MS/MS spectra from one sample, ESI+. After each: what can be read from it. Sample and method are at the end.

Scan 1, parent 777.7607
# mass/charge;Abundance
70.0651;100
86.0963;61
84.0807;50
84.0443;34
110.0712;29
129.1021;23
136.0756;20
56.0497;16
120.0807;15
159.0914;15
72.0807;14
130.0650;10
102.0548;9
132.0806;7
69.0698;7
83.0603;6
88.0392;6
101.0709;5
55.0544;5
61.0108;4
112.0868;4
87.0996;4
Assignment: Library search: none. No formula scored well. Fragments with one fitting formula: 159.0914 C10H11N2+, 110.0712 C5H8N3+, 86.0963 C5H12N+, 84.0807 C5H10N+, 84.0443 C4H6NO+, 72.0807 C4H10N+, 70.0651 C4H8N+, 56.0497 C3H6N+. tR 298 s.

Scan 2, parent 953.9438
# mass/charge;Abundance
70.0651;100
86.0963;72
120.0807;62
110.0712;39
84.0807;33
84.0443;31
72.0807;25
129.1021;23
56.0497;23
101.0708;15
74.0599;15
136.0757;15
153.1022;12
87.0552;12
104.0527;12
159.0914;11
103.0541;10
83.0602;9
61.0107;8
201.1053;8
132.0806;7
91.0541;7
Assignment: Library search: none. No formula scored well. Fragments with one fitting formula: 110.0712 C5H8N3+, 101.0708 C4H9N2O+, 86.0963 C5H12N+, 84.0807 C5H10N+, 84.0443 C4H6NO+, 72.0807 C4H10N+, 70.0651 C4H8N+, 56.0497 C3H6N+. tR 297 s.

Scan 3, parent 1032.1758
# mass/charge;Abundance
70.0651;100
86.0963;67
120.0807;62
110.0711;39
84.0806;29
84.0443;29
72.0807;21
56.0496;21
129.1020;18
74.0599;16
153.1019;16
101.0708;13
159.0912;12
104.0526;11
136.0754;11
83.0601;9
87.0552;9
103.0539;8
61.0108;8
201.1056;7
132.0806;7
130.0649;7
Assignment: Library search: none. No formula scored well. Fragments with one fitting formula: 110.0711 C5H8N3+, 86.0963 C5H12N+, 84.0806 C5H10N+, 84.0443 C4H6NO+, 74.0599 C3H8NO+, 72.0807 C4H10N+, 70.0651 C4H8N+, 56.0496 C3H6N+. tR 300 s.

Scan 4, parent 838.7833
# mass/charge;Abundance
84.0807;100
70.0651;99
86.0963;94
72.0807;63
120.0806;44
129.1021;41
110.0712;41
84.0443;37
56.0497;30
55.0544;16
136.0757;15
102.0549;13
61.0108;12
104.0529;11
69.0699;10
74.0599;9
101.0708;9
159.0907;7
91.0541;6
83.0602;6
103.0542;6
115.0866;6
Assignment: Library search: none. No formula scored well. Fragments with one fitting formula: 110.0712 C5H8N3+, 86.0963 C5H12N+, 84.0807 C5H10N+, 84.0443 C4H6NO+, 72.0807 C4H10N+, 70.0651 C4H8N+, 56.0497 C3H6N+, 55.0544 C4H7+. tR 297 s.

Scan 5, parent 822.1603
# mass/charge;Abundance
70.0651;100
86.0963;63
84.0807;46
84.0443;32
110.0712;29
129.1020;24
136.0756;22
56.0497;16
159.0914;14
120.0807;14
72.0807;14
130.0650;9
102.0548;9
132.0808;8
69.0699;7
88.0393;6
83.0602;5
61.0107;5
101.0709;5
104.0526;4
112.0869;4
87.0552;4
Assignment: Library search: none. No formula scored well. Fragments with one fitting formula: 159.0914 C10H11N2+, 110.0712 C5H8N3+, 86.0963 C5H12N+, 84.0807 C5H10N+, 84.0443 C4H6NO+, 72.0807 C4H10N+, 70.0651 C4H8N+, 56.0497 C3H6N+. tR 299 s.

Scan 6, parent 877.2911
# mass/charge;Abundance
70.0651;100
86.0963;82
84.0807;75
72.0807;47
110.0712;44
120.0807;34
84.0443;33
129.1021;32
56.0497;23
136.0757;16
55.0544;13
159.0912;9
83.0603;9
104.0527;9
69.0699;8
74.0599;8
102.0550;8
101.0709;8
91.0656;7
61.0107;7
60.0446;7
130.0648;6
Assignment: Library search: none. No formula scored well. Fragments with one fitting formula: 110.0712 C5H8N3+, 86.0963 C5H12N+, 84.0807 C5H10N+, 84.0443 C4H6NO+, 72.0807 C4H10N+, 70.0651 C4H8N+, 56.0497 C3H6N+, 55.0544 C4H7+. tR 297 s.

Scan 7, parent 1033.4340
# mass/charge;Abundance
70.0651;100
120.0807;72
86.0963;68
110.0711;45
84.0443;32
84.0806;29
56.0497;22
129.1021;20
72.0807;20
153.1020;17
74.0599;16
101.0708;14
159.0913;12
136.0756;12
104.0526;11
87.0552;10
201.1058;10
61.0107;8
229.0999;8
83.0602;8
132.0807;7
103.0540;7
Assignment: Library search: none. No formula scored well. Fragments with one fitting formula: 153.1020 C8H13N2O+, 110.0711 C5H8N3+, 86.0963 C5H12N+, 84.0806 C5H10N+, 84.0443 C4H6NO+, 72.0807 C4H10N+, 70.0651 C4H8N+, 56.0497 C3H6N+. tR 298 s.

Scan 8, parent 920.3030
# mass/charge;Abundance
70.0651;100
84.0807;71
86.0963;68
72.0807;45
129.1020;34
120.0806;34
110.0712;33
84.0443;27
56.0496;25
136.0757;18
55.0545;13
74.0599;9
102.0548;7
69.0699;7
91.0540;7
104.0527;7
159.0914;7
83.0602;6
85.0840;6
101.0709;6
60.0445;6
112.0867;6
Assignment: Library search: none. No formula scored well. Fragments with one fitting formula: 110.0712 C5H8N3+, 86.0963 C5H12N+, 84.0807 C5H10N+, 84.0443 C4H6NO+, 72.0807 C4H10N+, 70.0651 C4H8N+, 56.0496 C3H6N+, 55.0545 C4H7+. tR 298 s.

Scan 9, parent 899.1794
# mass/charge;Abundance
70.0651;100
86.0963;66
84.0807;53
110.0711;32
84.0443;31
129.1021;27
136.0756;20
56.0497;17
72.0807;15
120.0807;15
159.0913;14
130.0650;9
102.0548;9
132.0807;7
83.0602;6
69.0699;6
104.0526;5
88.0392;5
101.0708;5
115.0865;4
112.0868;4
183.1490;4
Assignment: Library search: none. No formula scored well. Fragments with one fitting formula: 159.0913 C10H11N2+, 110.0711 C5H8N3+, 86.0963 C5H12N+, 84.0807 C5H10N+, 84.0443 C4H6NO+, 72.0807 C4H10N+, 70.0651 C4H8N+, 56.0497 C3H6N+. tR 299 s.

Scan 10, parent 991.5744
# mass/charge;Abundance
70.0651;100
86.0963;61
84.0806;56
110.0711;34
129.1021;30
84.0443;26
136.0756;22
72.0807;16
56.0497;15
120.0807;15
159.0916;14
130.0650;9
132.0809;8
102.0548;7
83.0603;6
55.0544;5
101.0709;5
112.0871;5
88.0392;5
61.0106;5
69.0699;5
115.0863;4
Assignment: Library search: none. No formula scored well. Fragments with one fitting formula: 159.0916 C10H11N2+, 110.0711 C5H8N3+, 86.0963 C5H12N+, 84.0806 C5H10N+, 84.0443 C4H6NO+, 72.0807 C4H10N+, 70.0651 C4H8N+, 56.0497 C3H6N+. tR 299 s.

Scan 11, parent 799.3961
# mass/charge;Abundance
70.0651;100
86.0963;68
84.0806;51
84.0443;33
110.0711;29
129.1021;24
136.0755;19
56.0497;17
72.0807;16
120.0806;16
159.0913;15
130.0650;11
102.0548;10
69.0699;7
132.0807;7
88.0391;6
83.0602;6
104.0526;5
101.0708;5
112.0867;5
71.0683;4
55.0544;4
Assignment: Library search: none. No formula scored well. Fragments with one fitting formula: 159.0913 C10H11N2+, 110.0711 C5H8N3+, 86.0963 C5H12N+, 84.0806 C5H10N+, 84.0443 C4H6NO+, 72.0807 C4H10N+, 70.0651 C4H8N+, 56.0497 C3H6N+. tR 299 s.

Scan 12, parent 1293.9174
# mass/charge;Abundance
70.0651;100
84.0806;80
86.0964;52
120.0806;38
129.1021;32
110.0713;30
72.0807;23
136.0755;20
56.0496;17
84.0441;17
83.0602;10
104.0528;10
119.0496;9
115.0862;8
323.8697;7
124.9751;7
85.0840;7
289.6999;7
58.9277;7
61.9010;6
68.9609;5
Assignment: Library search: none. No formula scored well. Fragments with one fitting formula: 110.0713 C5H8N3+, 86.0964 C5H12N+, 84.0806 C5H10N+, 84.0441 C4H6NO+, 83.0602 C4H7N2+, 72.0807 C4H10N+, 70.0651 C4H8N+, 56.0496 C3H6N+. tR 298 s.

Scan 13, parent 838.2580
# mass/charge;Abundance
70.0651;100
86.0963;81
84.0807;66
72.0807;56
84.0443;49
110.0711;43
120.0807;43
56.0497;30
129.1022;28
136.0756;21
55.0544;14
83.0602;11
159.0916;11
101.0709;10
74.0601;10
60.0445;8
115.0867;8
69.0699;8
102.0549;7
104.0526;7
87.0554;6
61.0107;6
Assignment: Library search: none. No formula scored well. Fragments with one fitting formula: 110.0711 C5H8N3+, 86.0963 C5H12N+, 84.0807 C5H10N+, 84.0443 C4H6NO+, 72.0807 C4H10N+, 70.0651 C4H8N+, 56.0497 C3H6N+, 55.0544 C4H7+. tR 300 s.

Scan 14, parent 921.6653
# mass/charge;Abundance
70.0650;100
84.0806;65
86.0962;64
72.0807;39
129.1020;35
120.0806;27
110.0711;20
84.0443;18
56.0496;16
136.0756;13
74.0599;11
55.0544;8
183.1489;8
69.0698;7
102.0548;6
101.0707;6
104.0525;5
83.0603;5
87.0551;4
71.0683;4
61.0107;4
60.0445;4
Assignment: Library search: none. No formula scored well. Fragments with one fitting formula: 110.0711 C5H8N3+, 86.0962 C5H12N+, 84.0806 C5H10N+, 84.0443 C4H6NO+, 74.0599 C3H8NO+, 72.0807 C4H10N+, 70.0650 C4H8N+, 56.0496 C3H6N+. tR 299 s.

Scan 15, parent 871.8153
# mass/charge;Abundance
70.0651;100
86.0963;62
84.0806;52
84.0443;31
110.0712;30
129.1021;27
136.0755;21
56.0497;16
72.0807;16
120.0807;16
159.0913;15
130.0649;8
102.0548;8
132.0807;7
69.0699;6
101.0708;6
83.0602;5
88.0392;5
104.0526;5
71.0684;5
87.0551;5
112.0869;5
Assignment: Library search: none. No formula scored well. Fragments with one fitting formula: 159.0913 C10H11N2+, 110.0712 C5H8N3+, 86.0963 C5H12N+, 84.0806 C5H10N+, 84.0443 C4H6NO+, 72.0807 C4H10N+, 70.0651 C4H8N+, 56.0497 C3H6N+. tR 300 s.

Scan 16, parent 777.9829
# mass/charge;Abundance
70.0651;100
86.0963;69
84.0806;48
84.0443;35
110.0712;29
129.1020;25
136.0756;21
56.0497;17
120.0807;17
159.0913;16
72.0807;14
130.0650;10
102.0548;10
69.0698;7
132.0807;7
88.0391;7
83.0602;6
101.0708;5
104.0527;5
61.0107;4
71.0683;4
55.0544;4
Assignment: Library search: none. No formula scored well. Fragments with one fitting formula: 159.0913 C10H11N2+, 110.0712 C5H8N3+, 86.0963 C5H12N+, 84.0806 C5H10N+, 84.0443 C4H6NO+, 72.0807 C4H10N+, 70.0651 C4H8N+, 56.0497 C3H6N+. tR 300 s.

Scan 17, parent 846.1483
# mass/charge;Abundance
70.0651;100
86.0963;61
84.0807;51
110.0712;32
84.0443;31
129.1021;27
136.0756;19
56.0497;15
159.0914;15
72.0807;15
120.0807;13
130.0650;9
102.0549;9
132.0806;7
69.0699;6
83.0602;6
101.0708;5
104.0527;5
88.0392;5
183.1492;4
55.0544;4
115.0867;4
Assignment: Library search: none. No formula scored well. Fragments with one fitting formula: 159.0914 C10H11N2+, 110.0712 C5H8N3+, 86.0963 C5H12N+, 84.0807 C5H10N+, 84.0443 C4H6NO+, 72.0807 C4H10N+, 70.0651 C4H8N+, 56.0497 C3H6N+. tR 299 s.

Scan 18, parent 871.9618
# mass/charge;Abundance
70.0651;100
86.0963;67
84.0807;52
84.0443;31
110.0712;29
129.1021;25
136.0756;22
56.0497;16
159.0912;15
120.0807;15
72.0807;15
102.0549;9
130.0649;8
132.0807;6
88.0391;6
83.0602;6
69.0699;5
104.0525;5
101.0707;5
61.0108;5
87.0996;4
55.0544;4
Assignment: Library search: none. No formula scored well. Fragments with one fitting formula: 159.0912 C10H11N2+, 110.0712 C5H8N3+, 86.0963 C5H12N+, 84.0807 C5H10N+, 84.0443 C4H6NO+, 72.0807 C4H10N+, 70.0651 C4H8N+, 56.0497 C3H6N+. tR 299 s.

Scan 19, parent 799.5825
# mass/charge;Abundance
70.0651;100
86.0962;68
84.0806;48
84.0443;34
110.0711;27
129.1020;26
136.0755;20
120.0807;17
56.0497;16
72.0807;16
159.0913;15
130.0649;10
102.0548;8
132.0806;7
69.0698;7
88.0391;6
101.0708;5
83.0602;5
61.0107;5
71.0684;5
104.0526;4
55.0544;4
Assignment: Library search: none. No formula scored well. Fragments with one fitting formula: 159.0913 C10H11N2+, 110.0711 C5H8N3+, 86.0962 C5H12N+, 84.0806 C5H10N+, 84.0443 C4H6NO+, 72.0807 C4H10N+, 70.0651 C4H8N+, 56.0497 C3H6N+. tR 298 s.

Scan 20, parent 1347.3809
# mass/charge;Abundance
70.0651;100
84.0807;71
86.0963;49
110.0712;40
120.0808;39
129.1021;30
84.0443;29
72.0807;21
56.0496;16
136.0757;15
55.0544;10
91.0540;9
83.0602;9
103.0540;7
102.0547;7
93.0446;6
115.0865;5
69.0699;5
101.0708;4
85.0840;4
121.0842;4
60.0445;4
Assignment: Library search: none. No formula scored well. Fragments with one fitting formula: 110.0712 C5H8N3+, 86.0963 C5H12N+, 84.0807 C5H10N+, 84.0443 C4H6NO+, 72.0807 C4H10N+, 70.0651 C4H8N+, 56.0496 C3H6N+, 55.0544 C4H7+. tR 297 s.

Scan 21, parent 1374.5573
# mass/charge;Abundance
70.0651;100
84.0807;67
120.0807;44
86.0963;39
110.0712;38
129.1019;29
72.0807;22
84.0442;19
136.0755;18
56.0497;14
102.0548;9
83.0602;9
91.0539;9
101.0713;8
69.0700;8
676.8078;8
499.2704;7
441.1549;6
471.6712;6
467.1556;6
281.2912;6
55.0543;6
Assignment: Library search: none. No formula scored well. Fragments with one fitting formula: 110.0712 C5H8N3+, 102.0548 C4H8NO2+, 86.0963 C5H12N+, 84.0807 C5H10N+, 84.0442 C4H6NO+, 72.0807 C4H10N+, 70.0651 C4H8N+, 56.0497 C3H6N+. tR 298 s.

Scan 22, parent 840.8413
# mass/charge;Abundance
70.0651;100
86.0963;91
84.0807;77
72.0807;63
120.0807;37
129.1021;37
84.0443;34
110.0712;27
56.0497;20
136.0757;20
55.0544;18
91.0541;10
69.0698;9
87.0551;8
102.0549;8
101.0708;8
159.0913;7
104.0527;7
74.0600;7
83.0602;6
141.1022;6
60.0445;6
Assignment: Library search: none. No formula scored well. Fragments with one fitting formula: 110.0712 C5H8N3+, 86.0963 C5H12N+, 84.0807 C5H10N+, 84.0443 C4H6NO+, 72.0807 C4H10N+, 70.0651 C4H8N+, 56.0497 C3H6N+, 55.0544 C4H7+. tR 296 s.

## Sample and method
Source: Mus musculus
Acquired on: Q Exactive
Genotype: Baat knockout
Material: feces
Extract: 70% methanol
Title: BAAT knockout mouse metabolome
Keywords: Mouse, bile acid, BAAT
